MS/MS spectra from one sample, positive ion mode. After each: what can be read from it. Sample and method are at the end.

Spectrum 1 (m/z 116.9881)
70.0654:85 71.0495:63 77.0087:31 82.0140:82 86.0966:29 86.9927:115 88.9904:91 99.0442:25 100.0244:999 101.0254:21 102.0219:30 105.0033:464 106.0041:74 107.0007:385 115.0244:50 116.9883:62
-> No formula scored well. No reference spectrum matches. Elutes at 53 s.

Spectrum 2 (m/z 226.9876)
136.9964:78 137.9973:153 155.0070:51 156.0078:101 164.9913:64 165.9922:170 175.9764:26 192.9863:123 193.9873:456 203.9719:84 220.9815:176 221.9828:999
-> Likely inorganic or metal-containing ion. Elutes at 53 s.

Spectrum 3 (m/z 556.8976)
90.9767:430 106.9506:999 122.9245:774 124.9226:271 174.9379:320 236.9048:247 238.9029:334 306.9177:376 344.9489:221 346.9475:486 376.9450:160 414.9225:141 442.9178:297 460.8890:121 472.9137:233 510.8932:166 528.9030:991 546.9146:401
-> Likely inorganic or metal-containing ion. Elutes at 56 s.

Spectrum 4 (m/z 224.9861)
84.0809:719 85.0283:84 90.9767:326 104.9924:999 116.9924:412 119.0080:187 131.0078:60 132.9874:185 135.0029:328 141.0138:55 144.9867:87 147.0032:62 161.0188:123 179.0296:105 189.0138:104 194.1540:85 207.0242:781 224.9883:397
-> No formula scored well. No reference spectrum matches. Elutes at 65 s.

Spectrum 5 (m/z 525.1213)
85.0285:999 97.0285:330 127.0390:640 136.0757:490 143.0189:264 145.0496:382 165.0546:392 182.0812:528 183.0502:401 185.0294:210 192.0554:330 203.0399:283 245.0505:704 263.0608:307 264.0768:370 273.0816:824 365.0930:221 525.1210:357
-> Low-mass fragments fit 145.0496 C6H9O4+, 136.0757 C8H10NO+, 127.0390 C6H7O3+, 97.0285 C5H5O2+, 85.0285 C4H5O2+. Often a marker: 136.0757 (tyrosine immonium); isomers are possible. No formula scored well. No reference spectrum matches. Elutes at 72 s.

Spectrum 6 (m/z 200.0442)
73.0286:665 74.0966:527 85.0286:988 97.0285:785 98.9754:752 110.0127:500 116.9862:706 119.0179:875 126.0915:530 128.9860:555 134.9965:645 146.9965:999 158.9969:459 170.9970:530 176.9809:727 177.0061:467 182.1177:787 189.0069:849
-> Reads as calcium adduct ion (CaC4H13N2O3Na+). Elutes at 97 s.

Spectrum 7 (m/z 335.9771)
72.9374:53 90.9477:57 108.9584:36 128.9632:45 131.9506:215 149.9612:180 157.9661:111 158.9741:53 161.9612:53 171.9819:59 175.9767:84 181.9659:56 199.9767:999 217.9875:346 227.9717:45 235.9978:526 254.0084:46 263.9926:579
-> Likely inorganic or metal-containing ion. Elutes at 105 s.

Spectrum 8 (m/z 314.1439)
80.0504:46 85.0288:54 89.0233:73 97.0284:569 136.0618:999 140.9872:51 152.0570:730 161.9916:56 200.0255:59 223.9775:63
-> Ion formula probably C11H24NO9+. Another ion of the same compound would help confirm this. Elutes at 126 s.

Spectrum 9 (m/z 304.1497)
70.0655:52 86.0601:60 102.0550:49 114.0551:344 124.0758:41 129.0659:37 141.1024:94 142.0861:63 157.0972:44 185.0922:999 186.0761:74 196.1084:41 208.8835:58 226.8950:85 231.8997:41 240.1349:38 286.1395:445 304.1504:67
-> [M+H]+ of C12H21N3O6, probably Nicotianamine, NC(CCNC(CCN1CCC1C(=O)O)C(=O)O)C(=O)O. Elutes at 127 s.
Peak formulas, by exact mass: 70.0655: C4H8N+ | 86.0601: C4H8NO+ | 102.0550: C4H8NO2+ | 114.0551: C5H8NO2+ (piece *CN1CCC1C(=O)O) | 124.0758: C7H10NO+ (loss of C5H12N2O5) | 141.1024: C7H13N2O+ (loss of C5H9NO5) | 142.0861: C7H12NO2+ (loss of C5H10N2O4) | 157.0972: C7H13N2O2+ (loss of C5H9NO4) | 185.0922: C8H13N2O3+ (loss of C4H9NO3) | 186.0761: C8H12NO4+ (piece *C(CCN1CCC1C(=O)O)C(=O)O) | 196.1084: C9H14N3O2+ (loss of C3H8O4) | 286.1395: C12H20N3O5+ (loss of H2O) | 304.1504: precursor
Structure candidates for C12H21N3O6 [M+H]+, most likely first: Nicotianamine, NC(CCNC(CCN1CCC1C(=O)O)C(=O)O)C(=O)O (0.75) | none of these (0.25)

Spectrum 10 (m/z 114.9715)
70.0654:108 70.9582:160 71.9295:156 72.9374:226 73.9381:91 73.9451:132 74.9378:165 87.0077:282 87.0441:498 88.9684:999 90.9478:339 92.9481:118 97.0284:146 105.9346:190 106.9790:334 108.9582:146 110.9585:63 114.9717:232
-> Likely inorganic or metal-containing ion. Elutes at 139 s.

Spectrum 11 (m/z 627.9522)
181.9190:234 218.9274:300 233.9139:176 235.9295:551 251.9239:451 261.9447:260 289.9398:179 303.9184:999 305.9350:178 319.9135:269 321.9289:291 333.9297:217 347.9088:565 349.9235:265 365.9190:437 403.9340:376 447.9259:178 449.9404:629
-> Likely inorganic or metal-containing ion. Elutes at 152 s.

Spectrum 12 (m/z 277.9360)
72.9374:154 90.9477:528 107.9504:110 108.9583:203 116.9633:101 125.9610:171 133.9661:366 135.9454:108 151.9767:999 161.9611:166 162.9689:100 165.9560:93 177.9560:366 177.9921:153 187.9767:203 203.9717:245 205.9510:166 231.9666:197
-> Likely inorganic or metal-containing ion. Elutes at 153 s.

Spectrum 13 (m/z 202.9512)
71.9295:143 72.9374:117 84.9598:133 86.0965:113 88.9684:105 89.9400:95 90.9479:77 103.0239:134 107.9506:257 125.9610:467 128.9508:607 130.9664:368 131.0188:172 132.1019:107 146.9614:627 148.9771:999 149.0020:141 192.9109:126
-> Likely inorganic or metal-containing ion. Elutes at 183 s.

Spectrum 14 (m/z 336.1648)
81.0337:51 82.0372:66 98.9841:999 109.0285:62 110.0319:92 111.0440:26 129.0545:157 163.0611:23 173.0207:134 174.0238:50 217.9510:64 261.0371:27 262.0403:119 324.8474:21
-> Low-mass fragments fit 129.0545 C6H9O3+, 109.0285 C6H5O2+, 81.0337 C5H5O+. No formula scored well. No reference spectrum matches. Elutes at 250 s.

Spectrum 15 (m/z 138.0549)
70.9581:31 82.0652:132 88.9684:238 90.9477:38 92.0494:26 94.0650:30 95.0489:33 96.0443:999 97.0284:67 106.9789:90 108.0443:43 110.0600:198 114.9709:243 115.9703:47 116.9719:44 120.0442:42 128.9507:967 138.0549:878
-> The ion is C7H8NO2+. Elutes at 282 s.

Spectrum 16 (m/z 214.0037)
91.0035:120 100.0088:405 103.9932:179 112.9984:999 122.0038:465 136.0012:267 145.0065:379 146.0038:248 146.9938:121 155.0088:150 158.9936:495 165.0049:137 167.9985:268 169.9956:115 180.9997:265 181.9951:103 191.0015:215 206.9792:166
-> Precursor loses CH2O2 to 167.9985. No formula scored well. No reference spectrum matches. Elutes at 311 s.

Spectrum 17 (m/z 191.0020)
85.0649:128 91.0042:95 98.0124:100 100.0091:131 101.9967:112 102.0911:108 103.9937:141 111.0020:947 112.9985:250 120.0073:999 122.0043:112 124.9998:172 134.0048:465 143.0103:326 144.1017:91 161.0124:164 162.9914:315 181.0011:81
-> No formula scored well. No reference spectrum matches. Elutes at 316 s.

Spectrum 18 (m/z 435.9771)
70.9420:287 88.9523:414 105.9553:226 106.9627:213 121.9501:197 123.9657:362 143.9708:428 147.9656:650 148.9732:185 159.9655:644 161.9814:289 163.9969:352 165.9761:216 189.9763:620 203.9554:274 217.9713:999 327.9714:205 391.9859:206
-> Likely inorganic or metal-containing ion. Elutes at 319 s.

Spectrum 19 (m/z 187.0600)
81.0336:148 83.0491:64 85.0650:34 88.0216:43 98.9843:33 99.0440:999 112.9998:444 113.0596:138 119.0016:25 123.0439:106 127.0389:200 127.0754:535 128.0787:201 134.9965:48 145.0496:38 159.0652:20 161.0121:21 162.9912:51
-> Ion C8H11O5+, likely [M+H]+ of C8H10O5; structure open. Elutes at 329 s.
Peak formulas, by exact mass: 81.0336: C5H5O+ (loss of C3H6O4) | 83.0491: C5H7O+ (loss of C3H4O4) | 99.0440: C5H7O2+ (loss of C3H4O3) | 113.0596: C6H9O2+ (loss of C2H2O3) | 123.0439: C7H7O2+ (loss of CH2O2 + H2O) | 127.0389: C6H7O3+ (loss of C2H4O2)

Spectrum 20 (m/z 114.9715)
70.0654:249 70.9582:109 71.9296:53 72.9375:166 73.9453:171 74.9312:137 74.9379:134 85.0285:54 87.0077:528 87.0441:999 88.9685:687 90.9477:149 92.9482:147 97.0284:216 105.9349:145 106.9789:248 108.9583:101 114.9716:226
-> Likely inorganic or metal-containing ion. Elutes at 397 s.

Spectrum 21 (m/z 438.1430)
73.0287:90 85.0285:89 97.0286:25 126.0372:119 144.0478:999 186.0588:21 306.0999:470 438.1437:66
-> Precursor loses C5H8O4 to 306.0999. Low-mass fragments fit 85.0285 C4H5O2+, 73.0287 C3H5O2+. Candidate ion formulas, none certain: C17H28NO10S+, score 0.42. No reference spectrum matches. Elutes at 438 s.

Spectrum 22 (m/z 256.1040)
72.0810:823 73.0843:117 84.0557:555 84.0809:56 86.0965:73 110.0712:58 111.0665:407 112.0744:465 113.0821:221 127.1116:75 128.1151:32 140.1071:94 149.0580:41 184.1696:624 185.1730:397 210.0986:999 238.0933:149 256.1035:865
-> Ion C9H14N5O4+, likely [M+H]+ of C9H13N5O4; structure open. Class: Carboxylic acids and derivatives. Elutes at 448 s.
Peak formulas, by exact mass: 72.0810: C4H10N+ (loss of C5H4N4O4) | 84.0557: C3H6N3+ (loss of C6H8N2O4) | 84.0809: C5H10N+ (loss of C4H4N4O4) | 86.0965: C5H12N+ (loss of C4H2N4O4) | 110.0712: C5H8N3+ (loss of C4H6N2O4) | 111.0665: C4H7N4+ (loss of C5H7NO4) | 113.0821: C4H9N4+ (loss of C5H5NO4) | 210.0986: C8H12N5O2+ (loss of CH2O2) | 238.0933: C9H12N5O3+ (loss of H2O) | 256.1035: precursor

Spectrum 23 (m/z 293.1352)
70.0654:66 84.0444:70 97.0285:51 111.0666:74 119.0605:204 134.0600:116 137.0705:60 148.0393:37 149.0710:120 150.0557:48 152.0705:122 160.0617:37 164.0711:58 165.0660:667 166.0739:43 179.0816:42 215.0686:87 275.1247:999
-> Precursor loses H2O to 275.1247. Candidate ion formulas, none certain: C12H17N6O3+, score 0.82. The first would be C12H16N6O3 as [M+H]+. Under C12H17N6O3+: fragment formulas: 275.1247 C12H15N6O2+, 179.0816 C9H11N2O2+, 165.0660 C8H9N2O2+, 164.0711 C9H10NO2+, 152.0705 C8H10NO2+, 150.0557 C8H8NO2+, 149.0710 C8H9N2O+, 137.0705 C7H9N2O+, 134.0600 C8H8NO+, 119.0605 C7H7N2+, 111.0666 C4H7N4+, 97.0285 C5H5O2+, 84.0444 C4H6NO+, 70.0654 C4H8N+. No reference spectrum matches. Elutes at 448 s.

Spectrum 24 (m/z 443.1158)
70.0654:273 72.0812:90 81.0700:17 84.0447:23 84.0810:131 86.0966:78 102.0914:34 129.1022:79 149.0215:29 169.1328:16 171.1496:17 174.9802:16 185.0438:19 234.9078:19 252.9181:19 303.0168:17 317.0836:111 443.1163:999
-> Low-mass fragments fit 171.1496 C9H19N2O+, 129.1022 C6H13N2O+, 102.0914 C5H12NO+, 86.0966 C5H12N+, 84.0810 C5H10N+, 84.0447 C4H6NO+, 81.0700 C6H9+, 72.0812 C4H10N+, 70.0654 C4H8N+. Often a marker: 86.0966 (leucine or isoleucine immonium), 84.0810 (lysine or pipecolate immonium), 70.0654 (proline immonium); isomers are possible. No formula scored well. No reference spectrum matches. Elutes at 451 s.

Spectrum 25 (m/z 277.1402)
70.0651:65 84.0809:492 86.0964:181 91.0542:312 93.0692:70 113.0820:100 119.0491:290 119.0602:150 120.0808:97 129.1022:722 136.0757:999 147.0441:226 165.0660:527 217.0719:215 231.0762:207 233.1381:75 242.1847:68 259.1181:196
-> Low-mass fragments fit 129.1022 C6H13N2O+, 113.0820 C4H9N4+, 93.0692 C7H9+, 91.0542 C7H7+, 86.0964 C5H12N+, 84.0809 C5H10N+, 70.0651 C4H8N+. Often a marker: 91.0542 (benzyl or tropylium), 86.0964 (leucine or isoleucine immonium), 84.0809 (lysine or pipecolate immonium); isomers are possible. Candidate ion formulas, none certain: C12H17N6O2+, score 0.22. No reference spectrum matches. Elutes at 460 s.

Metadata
Organism: Solanum lycopersicum
Acquired on: Q Exactive
Sample: method: Scherzo column, positive ESI, Q Exactive; time: 3 days post planting; material: Seedling; extract: methanol-water (1:1)
Data set: Tomato Endophyte Positive Mode
Keywords: Tomato, Endophyte
